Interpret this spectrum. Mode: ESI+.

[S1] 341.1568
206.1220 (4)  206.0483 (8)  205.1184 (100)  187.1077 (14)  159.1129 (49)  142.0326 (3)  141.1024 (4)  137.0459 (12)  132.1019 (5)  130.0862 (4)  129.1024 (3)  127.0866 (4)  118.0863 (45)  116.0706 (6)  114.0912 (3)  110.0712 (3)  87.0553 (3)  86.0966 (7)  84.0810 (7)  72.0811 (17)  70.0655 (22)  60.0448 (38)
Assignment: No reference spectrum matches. Candidate ion formulas, none certain: C13H21N6O5+, score 0.11. By mass alone: 159.1129 C7H15N2O2+, 137.0459 C5H5N4O+, 118.0863 C5H12NO2+, 116.0706 C5H10NO2+, 86.0966 C5H12N+, 84.0810 C5H10N+, 72.0811 C4H10N+, 70.0655 C4H8N+, 60.0448 C2H6NO+. Often a marker: 70.0655 (proline immonium); isomers are possible. RT = 21 s
